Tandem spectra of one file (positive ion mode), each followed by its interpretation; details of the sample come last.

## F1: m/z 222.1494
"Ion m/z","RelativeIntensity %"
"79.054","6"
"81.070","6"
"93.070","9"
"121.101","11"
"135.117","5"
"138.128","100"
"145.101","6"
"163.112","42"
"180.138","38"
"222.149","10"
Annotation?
[M+H-H2O]+ of C13H21NO3; a weak lead is 3-acetamidoundeca-5,7-dienoic acid, CCCC=CC=CCC(CC(=O)O)NC(C)=O or something close to it. (p = 0.56). Retention time: 5.2 min.
Structure candidates for C13H21NO3 [M+H-H2O]+, most likely first: 3-acetamidoundeca-5,7-dienoic acid, CCCC=CC=CCC(CC(=O)O)NC(C)=O (30%); none of these (70%)
Assigned peaks: 79.054 C6H7+; 81.070 C6H9+; 93.070 C7H9+; 121.101 C9H13+; 135.117 C10H15+; 138.128 C9H16N+; 145.101 C11H13+; 163.112 C11H15O+; 180.138 C11H18NO+; 222.149 C13H20NO2+ (precursor)

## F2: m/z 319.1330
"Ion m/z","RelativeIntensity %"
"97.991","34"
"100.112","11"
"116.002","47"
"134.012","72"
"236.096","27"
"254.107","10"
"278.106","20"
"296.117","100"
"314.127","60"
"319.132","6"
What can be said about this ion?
Ion formula probably C21H19O3+. This ion alone may not settle the call. Some main peaks are unassigned, so the spectrum may be mixed. Retention time: 5.2 min.

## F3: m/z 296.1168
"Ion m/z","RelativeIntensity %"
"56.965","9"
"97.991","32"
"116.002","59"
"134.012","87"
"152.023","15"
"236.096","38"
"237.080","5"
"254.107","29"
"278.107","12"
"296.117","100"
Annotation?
Mass differences fit H2O to 278.107, C2H2O to 254.107, C2H4O2 to 236.096. No formula scored well. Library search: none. Retention time: 5.2 min.

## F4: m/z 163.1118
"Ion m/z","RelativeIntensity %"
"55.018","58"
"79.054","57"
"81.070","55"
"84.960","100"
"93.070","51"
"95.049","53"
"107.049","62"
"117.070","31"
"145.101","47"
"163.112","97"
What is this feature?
The ion is C11H15O+. (p = 1.00). Retention time: 5.3 min.
Structure candidates for C11H14O [M+H]+, most likely first: C=CC(=O)CC=CC=CC=CC (in silico) (6%); 2-[(1R)-cyclohepta-2,5-dien-1-yl]-3-ethenyloxirane, C=CC1OC1C1C=CCC=CC1 (3%); 5-prop-1-en-2-yl-4,5,6,6a-tetrahydro-3aH-pentalen-1-one, C=C(C)C1CC2C=CC(=O)C2C1 (3%); none of these (88%)
Assigned peaks: 55.018 C3H3O+; 79.054 C6H7+; 81.070 C6H9+; 93.070 C7H9+; 95.049 C6H7O+; 107.049 C7H7O+; 117.070 C9H9+; 145.101 C11H13+; 163.112 C11H15O+ (precursor)

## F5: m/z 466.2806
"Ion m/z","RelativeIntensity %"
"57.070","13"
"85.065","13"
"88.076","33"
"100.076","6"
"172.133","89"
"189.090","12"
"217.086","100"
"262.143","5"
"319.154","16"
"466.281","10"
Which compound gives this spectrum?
Ranked ion formulas (unconfirmed): C25H40NO7+ (score 0.88, explains 90%). If C25H40NO7+: main product ions: 319.154 C18H23O5+, 262.143 C15H20NO3+, 217.086 C13H13O3+, 189.090 C12H13O2+, 172.133 C9H18NO2+, 100.076 C5H10NO+, 88.076 C4H10NO+, 85.065 C5H9O+, 57.070 C4H9+. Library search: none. Retention time: 6.0 min.

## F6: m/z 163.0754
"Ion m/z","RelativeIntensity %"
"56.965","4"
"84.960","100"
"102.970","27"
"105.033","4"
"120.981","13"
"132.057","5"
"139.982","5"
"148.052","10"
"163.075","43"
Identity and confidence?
Ion formula probably C10H11O2+. This ion alone may not settle the call. Some main peaks are unassigned, so the spectrum may be mixed. Retention time: 6.1 min.

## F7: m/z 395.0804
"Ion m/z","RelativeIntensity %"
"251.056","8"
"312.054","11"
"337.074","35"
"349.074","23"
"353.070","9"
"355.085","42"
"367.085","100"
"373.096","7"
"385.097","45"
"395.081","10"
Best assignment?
Mass differences fit CO to 367.085, CH2O2 to 349.074. No formula scored well. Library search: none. Retention time: 6.4 min.

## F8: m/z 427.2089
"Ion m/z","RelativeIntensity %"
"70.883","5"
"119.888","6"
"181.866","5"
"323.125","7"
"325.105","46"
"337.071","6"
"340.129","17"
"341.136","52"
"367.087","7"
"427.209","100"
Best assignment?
Ion formula probably C23H32NaO6+. (p = 0.74). Retention time: 6.5 min.
Assigned peaks: 323.125 C18H20NaO4+; 325.105 C17H18NaO5+; 340.129 C18H21NaO5+•; 341.136 C18H22NaO5+; 427.209 C23H32NaO6+ (precursor)

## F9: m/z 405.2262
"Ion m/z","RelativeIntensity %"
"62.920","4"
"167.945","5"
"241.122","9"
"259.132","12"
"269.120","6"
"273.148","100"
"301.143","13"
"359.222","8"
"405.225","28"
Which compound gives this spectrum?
Ion formula probably C23H33O6+. This ion alone may not settle the call. (p = 0.68). Retention time: 6.5 min.
Assigned peaks: 241.122 C16H17O2+; 259.132 C16H19O3+; 273.148 C17H21O3+; 301.143 C18H21O4+; 359.222 C22H31O4+; 405.225 C23H33O6+ (precursor)

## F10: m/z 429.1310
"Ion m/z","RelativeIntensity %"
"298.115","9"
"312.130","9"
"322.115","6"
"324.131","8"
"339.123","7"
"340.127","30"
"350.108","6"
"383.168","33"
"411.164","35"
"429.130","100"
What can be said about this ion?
Ion formula probably C21H26KO7+. This ion alone may not settle the call. Retention time: 6.6 min.

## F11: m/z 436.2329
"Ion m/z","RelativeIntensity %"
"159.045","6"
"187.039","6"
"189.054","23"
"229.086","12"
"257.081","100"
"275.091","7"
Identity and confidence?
Ion C23H34NO7+, likely [M+NH4]+ of C23H30O7; structure open. Some main peaks are unassigned, so the spectrum may be mixed. Retention time: 6.6 min.

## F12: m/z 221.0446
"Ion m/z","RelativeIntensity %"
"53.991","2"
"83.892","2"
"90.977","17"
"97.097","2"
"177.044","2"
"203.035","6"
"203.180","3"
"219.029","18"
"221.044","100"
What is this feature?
Ion C11H9O5+, likely [M+H]+ of C11H8O5; structure open. Retention time: 6.8 min.

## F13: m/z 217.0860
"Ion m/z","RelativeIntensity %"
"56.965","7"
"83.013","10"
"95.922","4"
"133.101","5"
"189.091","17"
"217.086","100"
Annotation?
Ion formula probably C13H13O3+. (p = 0.90). Retention time: 6.9 min.
Structure candidates for C13H12O3 [M+H]+, most likely first: 7,7-dimethyl-3-methylidenecyclohepta[b]pyran-2,4-dione, C=C1C(=O)OC2=C(C=CC(C)(C)C=C2)C1=O (20%); none of these (80%)
Assigned peaks: 83.013 C4H3O2+; 133.101 C10H13+; 189.091 C12H13O2+; 217.086 C13H13O3+ (precursor)

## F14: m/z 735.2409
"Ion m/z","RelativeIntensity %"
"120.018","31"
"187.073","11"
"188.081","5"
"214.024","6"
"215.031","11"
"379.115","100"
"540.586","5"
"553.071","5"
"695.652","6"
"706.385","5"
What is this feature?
Ion formula probably C40H40NaO12+. (p = 0.56). Retention time: 7.0 min.
Assigned peaks: 187.073 C10H12NaO2+; 215.031 C10H8NaO4+; 379.115 C20H20NaO6+

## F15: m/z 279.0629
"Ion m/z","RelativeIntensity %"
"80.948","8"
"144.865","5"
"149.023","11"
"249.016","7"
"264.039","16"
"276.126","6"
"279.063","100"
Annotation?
Ion formula probably C15H12NaO4+. (p = 0.86). Retention time: 7.0 min.
Structure candidates for C15H12O4 [M+Na]+, most likely first: 1,7-dimethoxyxanthone, COc1ccc2oc3cccc(OC)c3c(=O)c2c1 (11%); 3,4-dimethoxyxanthen-9-one, COc1ccc2c(=O)c3ccccc3oc2c1OC (7%); 1,2-dimethoxyxanthen-9-one, COc1ccc2oc3ccccc3c(=O)c2c1OC (5%); COc1ccc2oc3c(OC)cccc3c(=O)c2c1 (5%); none of these (72%)
Assigned peaks: 149.023 C8H5O3+; 264.039 C14H9NaO4+•; 279.063 C15H12NaO4+ (precursor)

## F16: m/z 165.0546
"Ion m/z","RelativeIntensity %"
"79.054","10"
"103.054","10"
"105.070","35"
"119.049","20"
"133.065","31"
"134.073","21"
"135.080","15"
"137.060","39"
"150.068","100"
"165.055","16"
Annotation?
The ion is C9H9O3+. Retention time: 7.1 min.

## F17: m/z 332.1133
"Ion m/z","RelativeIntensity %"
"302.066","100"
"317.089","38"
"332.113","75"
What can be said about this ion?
Ion C17H18NO6+, likely [M+H]+ of C17H17NO6; structure open. Likely class: Quinolines and derivatives. (p = 0.76). Retention time: 7.2 min.
Structure candidates for C17H17NO6 [M+H]+, most likely first: Citibrasine, COc1c(OC)c(OC)c2c(c1O)c(=O)c1cccc(O)c1n2C (33%); Atalafoline, COc1ccc2c(=O)c3c(O)c(OC)c(O)cc3n(C)c2c1OC (5%); 1,7-dihydroxy-2,3,4-trimethoxy-10-methylacridin-9-one, COc1c(OC)c(OC)c2c(c1O)c(=O)c1cc(O)ccc1n2C (4%); none of these (58%)
Assigned peaks: 302.066 C15H12NO6+; 317.089 C16H15NO6+•; 332.113 C17H18NO6+ (precursor)

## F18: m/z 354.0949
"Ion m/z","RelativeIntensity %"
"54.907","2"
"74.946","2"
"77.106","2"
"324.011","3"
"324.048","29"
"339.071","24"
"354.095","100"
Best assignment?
Ion formula probably C17H17NNaO6+. (p = 0.67). Retention time: 7.3 min.
Structure candidates for C17H17NO6 [M+Na]+, most likely first: Atalafoline, COc1ccc2c(=O)c3c(O)c(OC)c(O)cc3n(C)c2c1OC (25%); Citibrasine, COc1c(OC)c(OC)c2c(c1O)c(=O)c1cccc(O)c1n2C (18%); none of these (57%)
Assigned peaks: 324.048 C15H11NNaO6+; 339.071 C16H14NNaO6+•; 354.095 C17H17NNaO6+ (precursor)

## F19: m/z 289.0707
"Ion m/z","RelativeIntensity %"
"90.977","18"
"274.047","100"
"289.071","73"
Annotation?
Ion C15H13O6+, likely [M+H]+ of C15H12O6; structure open. Likely class: Benzopyrans. (p = 0.78). Retention time: 7.4 min.
Assigned peaks: 274.047 C14H10O6+•; 289.071 C15H13O6+ (precursor)

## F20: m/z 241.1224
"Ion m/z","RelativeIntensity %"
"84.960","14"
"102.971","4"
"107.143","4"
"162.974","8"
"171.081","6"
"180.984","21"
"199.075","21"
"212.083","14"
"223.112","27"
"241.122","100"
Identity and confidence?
Ion formula probably C16H17O2+. (p = 0.86). Retention time: 7.4 min.
Structure candidates for C16H16O2 [M+H]+, most likely first: Oc1cccc2c1-c1c(O)cccc1CCCC2 (16%); O=C1C2=C(C(=O)C3=C1C1CCC3C1)C1CCC2C1 (4%); 2,3-dimethyl-1,4,4a,9a-tetrahydroanthracene-9,10-dione, CC1=C(C)CC2C(=O)c3ccccc3C(=O)C2C1 (4%); 2-cyclohexylnaphthalene-1,4-dione, O=C1C=C(C2CCCCC2)C(=O)c2ccccc21 (3%); none of these (73%)
Assigned peaks: 171.081 C12H11O+; 199.075 C13H11O2+; 212.083 C14H12O2+•; 223.112 C16H15O+; 241.122 C16H17O2+ (precursor)

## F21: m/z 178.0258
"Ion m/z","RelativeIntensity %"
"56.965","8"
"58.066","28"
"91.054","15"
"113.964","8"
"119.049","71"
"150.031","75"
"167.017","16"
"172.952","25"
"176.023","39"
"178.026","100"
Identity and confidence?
Mass differences fit CO to 150.031. By mass alone: 58.066 C3H8N+. No formula scored well. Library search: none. Retention time: 7.5 min.

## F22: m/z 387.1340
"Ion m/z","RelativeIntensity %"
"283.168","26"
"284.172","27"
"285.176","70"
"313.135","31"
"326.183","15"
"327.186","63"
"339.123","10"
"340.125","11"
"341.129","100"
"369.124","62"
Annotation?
Ion formula probably C23H19N2O4+. Some main peaks are unassigned, so the spectrum may be mixed. Retention time: 7.5 min.

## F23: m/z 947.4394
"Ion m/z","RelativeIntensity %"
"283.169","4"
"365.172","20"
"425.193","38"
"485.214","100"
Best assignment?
Ion formula probably C50H68NaO16+. (p = 0.79). Retention time: 7.5 min.
Assigned peaks: 365.172 C21H26NaO4+; 425.193 C23H30NaO6+; 485.214 C25H34NaO8+

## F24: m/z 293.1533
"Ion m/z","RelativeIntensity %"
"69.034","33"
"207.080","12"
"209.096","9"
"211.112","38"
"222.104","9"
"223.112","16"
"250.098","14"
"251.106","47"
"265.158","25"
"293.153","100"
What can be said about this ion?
Ion formula probably C20H21O2+. (p = 0.87). Retention time: 7.5 min.
Assigned peaks: 69.034 C4H5O+; 207.080 C15H11O+; 209.096 C15H13O+; 211.112 C15H15O+; 222.104 C16H14O+•; 223.112 C16H15O+; 250.098 C17H14O2+•; 251.106 C17H15O2+; 265.158 C19H21O+; 293.153 C20H21O2+ (precursor)

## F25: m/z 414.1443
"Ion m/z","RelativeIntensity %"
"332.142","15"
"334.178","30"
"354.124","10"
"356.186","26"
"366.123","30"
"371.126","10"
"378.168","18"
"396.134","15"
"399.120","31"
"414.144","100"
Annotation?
Mass differences fit H2O to 396.134, HCl to 378.168, C2H4O2 to 354.124, HPO3 to 334.178. Ranked ion formulas (unconfirmed): C21H26ClNNaO4+ (score 0.08, explains 96%). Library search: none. Retention time: 7.6 min.

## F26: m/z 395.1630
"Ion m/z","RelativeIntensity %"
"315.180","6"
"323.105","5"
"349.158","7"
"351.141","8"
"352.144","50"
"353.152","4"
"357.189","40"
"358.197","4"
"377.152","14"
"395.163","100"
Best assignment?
Mass differences fit H2O to 377.152, CH2O2 to 349.158. No formula scored well. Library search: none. Retention time: 7.7 min.

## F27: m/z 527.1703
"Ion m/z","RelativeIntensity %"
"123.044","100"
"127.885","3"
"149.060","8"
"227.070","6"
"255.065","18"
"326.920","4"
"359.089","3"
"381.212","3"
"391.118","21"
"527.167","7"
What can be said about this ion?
Ranked ion formulas (unconfirmed): C31H27O8+ (score 0.72, explains 73%). If right, neutral C31H26O8, [M+H]+. If C31H27O8+: assigned ions: 391.118 C23H19O6+, 255.065 C15H11O4+, 227.070 C14H11O3+, 149.060 C9H9O2+, 123.044 C7H7O2+. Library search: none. Retention time: 7.8 min.

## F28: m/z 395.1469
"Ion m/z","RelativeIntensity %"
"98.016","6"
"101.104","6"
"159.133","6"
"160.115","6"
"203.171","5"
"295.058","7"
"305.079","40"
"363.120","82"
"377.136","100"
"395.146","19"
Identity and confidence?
Ion formula probably C21H24NaO6+. (p = 0.85). Retention time: 8.0 min.
Assigned peaks: 295.058 C15H12NaO5+; 305.079 C17H14NaO4+; 363.120 C20H20NaO5+; 377.136 C21H22NaO5+; 395.146 C21H24NaO6+ (precursor)

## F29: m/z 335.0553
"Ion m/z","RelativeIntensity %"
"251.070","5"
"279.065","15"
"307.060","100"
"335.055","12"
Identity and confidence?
Ion formula probably C19H11O6+. (p = 0.74). Retention time: 8.0 min.
Assigned peaks: 251.070 C16H11O3+; 279.065 C17H11O4+; 307.060 C18H11O5+; 335.055 C19H11O6+ (precursor)

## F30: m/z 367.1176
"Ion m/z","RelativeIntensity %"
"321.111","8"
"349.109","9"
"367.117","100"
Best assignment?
The ion is C21H19O6+. May be an in-source fragment. Retention time: 8.1 min.

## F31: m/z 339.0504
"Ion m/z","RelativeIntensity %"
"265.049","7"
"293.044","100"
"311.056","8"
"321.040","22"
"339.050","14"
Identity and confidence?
Ion C18H11O7+, likely [M+H]+ of C18H10O7; structure open. (p = 0.74). Retention time: 8.1 min.
Assigned peaks: 265.049 C16H9O4+; 293.044 C17H9O5+; 339.050 C18H11O7+ (precursor)

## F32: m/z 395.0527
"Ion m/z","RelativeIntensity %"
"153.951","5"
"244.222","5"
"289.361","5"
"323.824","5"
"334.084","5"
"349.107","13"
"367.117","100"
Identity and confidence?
The ion is C19H16KO7+. This ion alone may not settle the call. Some main peaks are unassigned, so the spectrum may be mixed. Retention time: 8.2 min.

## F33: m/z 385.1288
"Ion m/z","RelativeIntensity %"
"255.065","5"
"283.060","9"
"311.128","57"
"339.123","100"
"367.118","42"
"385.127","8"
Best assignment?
Ion C21H21O7+, likely [M+H]+ of C21H20O7; structure open. (p = 0.85). Retention time: 8.5 min.
Assigned peaks: 255.065 C15H11O4+; 283.060 C16H11O5+; 311.128 C19H19O4+; 339.123 C20H19O5+; 367.118 C21H19O6+; 385.127 C21H21O7+ (precursor)

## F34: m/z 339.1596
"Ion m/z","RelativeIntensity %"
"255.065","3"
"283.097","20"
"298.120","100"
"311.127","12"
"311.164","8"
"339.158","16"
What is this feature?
The ion is C21H23O4+. (p = 1.00). Retention time: 8.6 min.
Assigned peaks: 283.097 C17H15O4+; 298.120 C18H18O4+•; 311.127 C19H19O4+; 311.164 C20H23O3+; 339.158 C21H23O4+ (precursor)

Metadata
MS platform: Q Exactive
Preparation in this study: Natural product library plates analysed by LC-MS/MS, Q Exactive, positive ionisation mode.
Material: natural product library plate
Method: Q Exactive, positive mode
Study: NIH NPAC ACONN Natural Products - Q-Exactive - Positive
Keywords: Natural Products
